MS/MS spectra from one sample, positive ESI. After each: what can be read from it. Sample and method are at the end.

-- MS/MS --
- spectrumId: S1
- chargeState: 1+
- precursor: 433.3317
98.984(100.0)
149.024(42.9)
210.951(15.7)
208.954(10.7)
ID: Ion formula probably C27H45O4+. Some main peaks are unassigned, so the spectrum may be mixed. tR 5035 s.

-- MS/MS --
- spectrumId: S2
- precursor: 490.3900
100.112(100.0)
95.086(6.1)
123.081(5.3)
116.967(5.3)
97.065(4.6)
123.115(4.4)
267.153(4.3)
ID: Ion formula probably C30H52NO4+. A better scan would help confirm this. Estimated probability 0.71. tR 5040 s.
Fragment ions: 123.081 = C8H11O+ | 100.112 = C6H14N+ | 97.065 = C6H9O+ | 95.086 = C7H11+

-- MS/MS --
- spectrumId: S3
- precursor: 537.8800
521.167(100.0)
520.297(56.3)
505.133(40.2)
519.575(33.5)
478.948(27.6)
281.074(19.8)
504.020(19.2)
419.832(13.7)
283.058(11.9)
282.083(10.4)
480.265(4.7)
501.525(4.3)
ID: Reads as inorganic or metal-containing ion. A better scan would help confirm this. Estimated probability 0.78. tR 5048 s.

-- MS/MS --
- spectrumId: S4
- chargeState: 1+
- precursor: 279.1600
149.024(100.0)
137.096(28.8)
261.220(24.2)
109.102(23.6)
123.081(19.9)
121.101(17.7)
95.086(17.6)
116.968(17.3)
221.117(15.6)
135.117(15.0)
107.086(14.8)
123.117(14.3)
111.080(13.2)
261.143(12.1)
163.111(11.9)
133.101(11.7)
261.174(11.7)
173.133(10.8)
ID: C16H23O4+; most likely C16H22O4 as [M+H]+. No structure assigned. Likely class: Benzene and substituted derivatives. Estimated probability 0.84. tR 5053 s.
Chance of each structure for C16H22O4 [M+H]+: 0.12 Dibutyl phthalate, CCCCOC(=O)c1ccccc1C(=O)OCCCC | 0.88 not listed
Fragment ions: 221.117 = C13H17O3+ (loss of C3H6O) | 173.133 = C13H17+ (loss of C3H6O4) | 163.111 = C11H15O+ (loss of C5H8O3) | 149.024 = C8H5O3+ (loss of C8H18O) | 137.096 = C9H13O+ (loss of C7H10O3) | 135.117 = C10H15+ (loss of C6H8O4) | 133.101 = C10H13+ (loss of C6H10O4) | 123.117 = C9H15+ (loss of C7H8O4) | 123.081 = C8H11O+ (loss of C8H12O3) | 121.101 = C9H13+ (loss of C7H10O4) | 111.080 = C7H11O+ (loss of C9H12O3) | 109.102 = C8H13+ (loss of C8H10O4) | 107.086 = C8H11+ (loss of C8H12O4) | 95.086 = C7H11+ (loss of C9H12O4)

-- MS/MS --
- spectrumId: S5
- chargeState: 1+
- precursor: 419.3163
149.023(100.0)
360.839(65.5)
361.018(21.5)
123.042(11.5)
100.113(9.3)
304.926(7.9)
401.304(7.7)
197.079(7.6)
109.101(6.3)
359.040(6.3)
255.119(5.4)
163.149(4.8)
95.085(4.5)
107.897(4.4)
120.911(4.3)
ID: Tentatively Diisononyl phthalate, CC(C)CCCCCCOC(=O)c1ccccc1C(=O)OCCCCCCC(C)C or a related isomer (C26H42O4, [M+H]+). Estimated probability 0.55. tR 5059 s.
Chance of each structure for C26H42O4 [M+H]+: 0.49 Diisononyl phthalate, CC(C)CCCCCCOC(=O)c1ccccc1C(=O)OCCCCCCC(C)C | 0.51 not listed
Fragment ions: 163.149 = C12H19+ | 149.023 = C8H5O3+ | 109.101 = C8H13+ | 95.085 = C7H11+

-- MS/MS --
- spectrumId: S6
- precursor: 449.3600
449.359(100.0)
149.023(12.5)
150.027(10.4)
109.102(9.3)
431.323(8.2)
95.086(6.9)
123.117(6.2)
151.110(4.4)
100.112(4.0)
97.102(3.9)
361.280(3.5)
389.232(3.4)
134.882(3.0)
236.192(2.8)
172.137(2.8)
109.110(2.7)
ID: Low-mass fragments fit 123.117 C9H15+, 109.102 C8H13+, 100.112 C6H14N+, 97.102 C7H13+, 95.086 C7H11+. tR 5060 s.

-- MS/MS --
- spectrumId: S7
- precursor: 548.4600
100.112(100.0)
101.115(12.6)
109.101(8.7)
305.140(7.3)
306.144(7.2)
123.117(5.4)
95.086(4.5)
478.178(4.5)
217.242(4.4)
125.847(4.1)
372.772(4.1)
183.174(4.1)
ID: Low-mass fragments fit 123.117 C9H15+, 109.101 C8H13+, 100.112 C6H14N+. tR 5072 s.

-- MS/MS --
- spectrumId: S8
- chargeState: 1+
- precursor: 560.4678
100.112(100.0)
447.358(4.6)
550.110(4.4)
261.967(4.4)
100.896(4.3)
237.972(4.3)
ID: Ion formula probably C35H62NO4+. Estimated probability 0.72. tR 5079 s.
Fragment ions: 100.112 = C6H14N+

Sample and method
Organism: Mus musculus
Acquired on: LTQ Orbitrap Velos
Material: lung
Time: 2 days
Method: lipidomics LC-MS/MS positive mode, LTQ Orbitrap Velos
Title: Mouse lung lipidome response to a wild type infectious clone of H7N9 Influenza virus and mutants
